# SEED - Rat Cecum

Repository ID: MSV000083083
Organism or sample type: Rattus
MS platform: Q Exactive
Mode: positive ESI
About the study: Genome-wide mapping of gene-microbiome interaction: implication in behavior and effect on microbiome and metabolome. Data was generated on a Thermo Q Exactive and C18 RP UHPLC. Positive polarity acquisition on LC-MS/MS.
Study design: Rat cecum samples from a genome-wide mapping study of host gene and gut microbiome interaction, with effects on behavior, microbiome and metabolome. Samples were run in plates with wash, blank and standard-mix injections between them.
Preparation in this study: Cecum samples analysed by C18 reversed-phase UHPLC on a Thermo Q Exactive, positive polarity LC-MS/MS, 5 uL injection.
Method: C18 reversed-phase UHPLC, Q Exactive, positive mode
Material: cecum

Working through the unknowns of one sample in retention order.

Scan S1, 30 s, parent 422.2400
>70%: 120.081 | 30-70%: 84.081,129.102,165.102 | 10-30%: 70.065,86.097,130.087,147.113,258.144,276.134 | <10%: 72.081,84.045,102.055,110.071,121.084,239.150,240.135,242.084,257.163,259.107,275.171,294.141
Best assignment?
Likely phenylalanylglutaminyllysine, NCCCCC(NC(=O)C(CCC(N)=O)NC(=O)C(N)Cc1ccccc1)C(=O)O or a close isomer (C20H31N5O5, [M+H]+). Likely class: Polypeptides.
Peak formulas, by exact mass: m/z 70.065 C4H8N+; m/z 72.081 C4H10N+; m/z 84.045 C4H6NO+; m/z 84.081 C5H10N+; m/z 86.097 C5H12N+; m/z 110.071 C5H8N3+; m/z 120.081 C8H10N+; m/z 129.102 C6H13N2O+; m/z 130.087 C6H12NO2+; m/z 147.113 C6H15N2O2+; m/z 165.102 C9H13N2O+; m/z 240.135 C11H18N3O3+; m/z 258.144 C11H20N3O4+; m/z 259.107 C14H15N2O3+; m/z 276.134 C14H18N3O3+
Possible structures for C20H31N5O5 [M+H]+ (probability): phenylalanylglutaminyllysine, NCCCCC(NC(=O)C(CCC(N)=O)NC(=O)C(N)Cc1ccccc1)C(=O)O (0.73); none of these (0.27)

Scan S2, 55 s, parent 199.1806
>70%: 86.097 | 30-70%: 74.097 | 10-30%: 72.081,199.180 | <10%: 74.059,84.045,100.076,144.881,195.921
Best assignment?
The ion is C11H23N2O+. A better scan would help confirm this.
Peak formulas, by exact mass: m/z 72.081 C4H10N+; m/z 74.097 C4H12N+; m/z 84.045 C4H6NO+; m/z 86.097 C5H12N+; m/z 100.076 C5H10NO+ (loss of C6H13N); m/z 199.180 C11H23N2O+ (precursor)

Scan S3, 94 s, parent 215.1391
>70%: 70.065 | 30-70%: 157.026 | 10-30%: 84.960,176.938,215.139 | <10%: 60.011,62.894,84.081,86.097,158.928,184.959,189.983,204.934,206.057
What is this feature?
Ion C10H19N2O3+, likely [M+H]+ of C10H18N2O3; structure open. Likely class: Carboxylic acids and derivatives. A better scan would help confirm this.
Peak formulas, by exact mass: m/z 70.065 C4H8N+; m/z 84.081 C5H10N+; m/z 86.097 C5H12N+; m/z 215.139 C10H19N2O3+ (precursor)
Possible structures for C10H18N2O3 [M+H]+ (probability): H-Pro-Val-OH, CC(C)C(NC(=O)C1CCCN1)C(=O)O (0.21); none of these (0.79)

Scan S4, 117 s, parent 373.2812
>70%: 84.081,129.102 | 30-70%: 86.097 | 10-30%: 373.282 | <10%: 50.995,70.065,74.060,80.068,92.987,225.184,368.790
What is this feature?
Tentatively Leu-Lys-Leu, CC(C)CC(N)C(=O)NC(CCCCN)C(=O)NC(CC(C)C)C(=O)O or a related isomer (C18H36N4O4, [M+H]+). Likely class: Polypeptides.
Peak formulas, by exact mass: m/z 70.065 C4H8N+; m/z 74.060 C3H8NO+; m/z 84.081 C5H10N+; m/z 86.097 C5H12N+; m/z 129.102 C6H13N2O+; m/z 225.184 C14H25O2+; m/z 373.282 C18H37N4O4+ (precursor)

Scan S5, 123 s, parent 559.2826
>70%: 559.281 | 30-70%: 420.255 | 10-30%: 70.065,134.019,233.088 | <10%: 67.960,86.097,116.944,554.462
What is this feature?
Small ions: 86.097 C5H12N+, 70.065 C4H8N+. Commonly read as 86.097 (leucine or isoleucine immonium), 70.065 (proline immonium), though other structures fit.

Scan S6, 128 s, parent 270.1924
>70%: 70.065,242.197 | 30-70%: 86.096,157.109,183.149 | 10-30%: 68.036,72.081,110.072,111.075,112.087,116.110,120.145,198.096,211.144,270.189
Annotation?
Tentatively CCC(C)C(NC(=O)C(N)CCCN=C(N)N)C(=O)O or a related isomer (C12H25N5O3, [M+H-H2O]+). Likely class: Carboxylic acids and derivatives.
Peak formulas, by exact mass: m/z 70.065 C4H8N+; m/z 72.081 C4H10N+; m/z 86.096 C5H12N+; m/z 110.072 C5H8N3+; m/z 112.087 C5H10N3+; m/z 157.109 C6H13N4O+; m/z 183.149 C10H19N2O+ (loss of C2H5N3O); m/z 211.144 C11H19N2O2+ (loss of CH5N3); m/z 242.197 C11H24N5O+ (loss of CO)

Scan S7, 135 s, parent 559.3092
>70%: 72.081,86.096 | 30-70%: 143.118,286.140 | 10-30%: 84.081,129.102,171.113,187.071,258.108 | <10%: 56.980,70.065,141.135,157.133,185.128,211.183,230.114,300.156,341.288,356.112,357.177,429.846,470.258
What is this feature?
Ion C24H43N6O9+, likely [M+H]+ of C24H42N6O9; structure open.
Peak formulas, by exact mass: m/z 70.065 C4H8N+; m/z 72.081 C4H10N+; m/z 84.081 C5H10N+; m/z 86.096 C5H12N+; m/z 129.102 C6H13N2O+; m/z 143.118 C7H15N2O+; m/z 157.133 C8H17N2O+; m/z 171.113 C8H15N2O2+; m/z 185.128 C9H17N2O2+; m/z 187.071 C7H11N2O4+; m/z 230.114 C9H16N3O4+; m/z 258.108 C10H16N3O5+; m/z 286.140 C12H20N3O5+; m/z 300.156 C13H22N3O5+; m/z 357.177 C15H25N4O6+

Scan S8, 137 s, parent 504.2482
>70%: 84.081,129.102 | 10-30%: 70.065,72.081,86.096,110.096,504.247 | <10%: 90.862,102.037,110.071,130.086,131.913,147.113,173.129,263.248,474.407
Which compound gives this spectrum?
Formula candidates: C21H38N5O7S+, score 0.27. Small ions: 173.129 C8H17N2O2+, 147.113 C6H15N2O2+, 130.086 C6H12NO2+, 129.102 C6H13N2O+, 110.096 C7H12N+, 110.071 C5H8N3+, 86.096 C5H12N+, 84.081 C5H10N+, 72.081 C4H10N+, 70.065 C4H8N+. Commonly read as 86.096 (leucine or isoleucine immonium), 84.081 (lysine or pipecolate immonium), though other structures fit.

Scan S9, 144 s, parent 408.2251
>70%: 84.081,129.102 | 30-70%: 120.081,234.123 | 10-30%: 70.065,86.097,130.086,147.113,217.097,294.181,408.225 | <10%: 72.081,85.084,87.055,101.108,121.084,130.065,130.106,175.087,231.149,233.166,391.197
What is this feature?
Tentatively asparagylphenylalanyllysine, NCCCCC(NC(=O)C(Cc1ccccc1)NC(=O)C(N)CC(N)=O)C(=O)O or a related isomer (C19H29N5O5, [M+H]+). Likely class: Polypeptides.
Peak formulas, by exact mass: m/z 70.065 C4H8N+; m/z 72.081 C4H10N+; m/z 84.081 C5H10N+; m/z 86.097 C5H12N+; m/z 101.108 C5H13N2+; m/z 120.081 C8H10N+; m/z 129.102 C6H13N2O+; m/z 130.065 C9H8N+; m/z 130.086 C6H12NO2+; m/z 147.113 C6H15N2O2+; m/z 175.087 C10H11N2O+; m/z 217.097 C12H13N2O2+; m/z 231.149 C14H19N2O+; m/z 234.123 C12H16N3O2+; m/z 294.181 C15H24N3O3+; m/z 391.197 C19H27N4O5+ (loss of NH3); m/z 408.225 C19H30N5O5+ (precursor)
Possible structures for C19H29N5O5 [M+H]+ (probability): asparagylphenylalanyllysine, NCCCCC(NC(=O)C(Cc1ccccc1)NC(=O)C(N)CC(N)=O)C(=O)O (0.63); none of these (0.37)

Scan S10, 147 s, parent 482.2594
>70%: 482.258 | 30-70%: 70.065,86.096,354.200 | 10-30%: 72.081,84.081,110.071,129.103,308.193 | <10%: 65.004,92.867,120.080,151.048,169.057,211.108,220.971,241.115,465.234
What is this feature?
Ion C20H37N5NaO7+, likely [M+Na]+ of C20H37N5O7; structure open. Another ion of the same compound would help confirm this.
Peak formulas, by exact mass: m/z 70.065 C4H8N+; m/z 72.081 C4H10N+; m/z 84.081 C5H10N+; m/z 86.096 C5H12N+; m/z 110.071 C5H8N3+; m/z 120.080 C8H10N+; m/z 129.103 C6H13N2O+; m/z 151.048 C5H8N2NaO2+; m/z 211.108 C10H15N2O3+; m/z 308.193 C11H26N5O5+; m/z 354.200 C15H29N3NaO5+; m/z 465.234 C20H34N4NaO7+ (loss of NH3); m/z 482.258 C20H37N5NaO7+ (precursor)

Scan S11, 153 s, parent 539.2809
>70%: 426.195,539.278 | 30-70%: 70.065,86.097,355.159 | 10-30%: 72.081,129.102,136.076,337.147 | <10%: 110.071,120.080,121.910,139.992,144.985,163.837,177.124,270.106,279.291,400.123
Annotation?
Small ions: 136.076 C8H10NO+, 120.080 C8H10N+, 110.071 C5H8N3+, 86.097 C5H12N+, 72.081 C4H10N+, 70.065 C4H8N+. Commonly read as 136.076 (tyrosine immonium), 86.097 (leucine or isoleucine immonium), 70.065 (proline immonium), though other structures fit.

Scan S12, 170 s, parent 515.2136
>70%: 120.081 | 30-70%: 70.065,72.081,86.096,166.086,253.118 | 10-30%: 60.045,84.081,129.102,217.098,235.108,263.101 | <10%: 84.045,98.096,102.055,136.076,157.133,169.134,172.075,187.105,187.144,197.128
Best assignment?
Ion C25H31N4O8+, likely [M+H]+ of C25H30N4O8; structure open. Likely class: Polypeptides.
Peak formulas, by exact mass: m/z 60.045 C2H6NO+; m/z 70.065 C4H8N+; m/z 72.081 C4H10N+; m/z 84.045 C4H6NO+; m/z 84.081 C5H10N+; m/z 86.096 C5H12N+; m/z 98.096 C6H12N+; m/z 102.055 C4H8NO2+; m/z 120.081 C8H10N+; m/z 129.102 C6H13N2O+; m/z 136.076 C8H10NO+; m/z 157.133 C8H17N2O+; m/z 166.086 C9H12NO2+; m/z 169.134 C9H17N2O+; m/z 187.144 C9H19N2O2+; m/z 197.128 C10H17N2O2+; m/z 217.098 C12H13N2O2+; m/z 235.108 C12H15N2O3+; m/z 253.118 C12H17N2O4+
Possible structures for C25H30N4O8 [M+H]+ (probability): NC(Cc1ccccc1)C(=O)NC(CC(=O)O)C(=O)NC(CO)C(=O)NC(Cc1ccccc1)C(=O)O (in silico) (0.20); none of these (0.80)

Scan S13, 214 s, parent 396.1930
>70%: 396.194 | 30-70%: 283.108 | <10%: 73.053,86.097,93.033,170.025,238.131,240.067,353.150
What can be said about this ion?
Small ions: 93.033 C6H5O+, 86.097 C5H12N+. Commonly read as 86.097 (leucine or isoleucine immonium), though other structures fit.

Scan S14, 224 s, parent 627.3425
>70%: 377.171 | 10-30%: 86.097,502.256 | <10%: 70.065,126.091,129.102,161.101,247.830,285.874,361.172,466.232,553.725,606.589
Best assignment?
Small ions: 129.102 C6H13N2O+, 86.097 C5H12N+, 70.065 C4H8N+.

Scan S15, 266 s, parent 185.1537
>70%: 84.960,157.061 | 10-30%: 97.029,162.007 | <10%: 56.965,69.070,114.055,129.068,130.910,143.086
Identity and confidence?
Best ion formula, uncertain: C11H21O2+. Some main peaks are unassigned, so the spectrum may be mixed.

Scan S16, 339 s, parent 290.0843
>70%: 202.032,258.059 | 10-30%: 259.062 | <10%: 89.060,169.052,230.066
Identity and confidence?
Ion C15H16NO3S+, likely [M+H]+ of C15H15NO3S; structure open.
Peak formulas, by exact mass: m/z 202.032 C11H8NOS+ (loss of C4H8O2); m/z 258.059 C14H12NO2S+ (loss of CH4O)

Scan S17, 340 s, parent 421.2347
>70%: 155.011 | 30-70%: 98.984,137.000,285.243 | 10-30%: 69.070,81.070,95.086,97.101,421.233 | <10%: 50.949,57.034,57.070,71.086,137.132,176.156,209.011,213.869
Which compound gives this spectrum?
Probably LPG 14:0, C20H41O9P, as [M+H-2H2O]+.
Peak formulas, by exact mass: m/z 57.034 C3H5O+; m/z 57.070 C4H9+; m/z 69.070 C5H9+; m/z 71.086 C5H11+; m/z 81.070 C6H9+; m/z 95.086 C7H11+; m/z 97.101 C7H13+; m/z 98.984 H4O4P+; m/z 137.000 C3H6O4P+; m/z 137.132 C10H17+; m/z 155.011 C3H8O5P+; m/z 285.243 C17H33O3+; m/z 421.233 C20H38O7P+ (precursor)

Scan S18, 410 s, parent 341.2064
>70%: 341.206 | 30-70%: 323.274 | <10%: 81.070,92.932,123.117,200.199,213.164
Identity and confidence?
Small ions: 123.117 C9H15+, 81.070 C6H9+.

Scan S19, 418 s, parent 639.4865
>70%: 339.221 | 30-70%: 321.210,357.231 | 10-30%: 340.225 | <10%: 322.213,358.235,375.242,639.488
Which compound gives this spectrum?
Formula candidates: C34H73O6P2+, score 0.18.

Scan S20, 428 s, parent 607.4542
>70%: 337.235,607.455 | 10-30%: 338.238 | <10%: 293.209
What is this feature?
Best ion formula, uncertain: C34H64NaO7+.
Peak formulas, by exact mass: m/z 293.209 C16H30NaO3+; m/z 337.235 C18H34NaO4+; m/z 607.455 C34H64NaO7+ (precursor)

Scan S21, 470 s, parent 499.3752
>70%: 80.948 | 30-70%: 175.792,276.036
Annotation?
Best ion formula, uncertain: C30H52NaO4+.

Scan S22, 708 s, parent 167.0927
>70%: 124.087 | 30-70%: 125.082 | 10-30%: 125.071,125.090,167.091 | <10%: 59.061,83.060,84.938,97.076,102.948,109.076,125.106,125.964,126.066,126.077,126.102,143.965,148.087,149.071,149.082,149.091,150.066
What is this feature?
Ion C7H11N4O+, likely [M+H]+ of C7H10N4O; structure open.
Peak formulas, by exact mass: m/z 83.060 C4H7N2+ (loss of C3H4N2O); m/z 109.076 C6H9N2+ (loss of CH2N2O); m/z 124.087 C6H10N3+ (loss of HNCO); m/z 125.071 C6H9N2O+ (loss of CH2N2); m/z 125.082 C5H9N4+ (loss of C2H2O); m/z 149.082 C7H9N4+ (loss of H2O)
Possible structures for C7H10N4O [M+H]+ (probability): N-(2-amino-6-methylpyrimidin-4-yl)acetamide, CC(=O)Nc1cc(C)nc(N)n1 (0.06); CC(=O)Nc1nnc(C)c(C)n1 (in silico) (0.05); none of these (0.89)
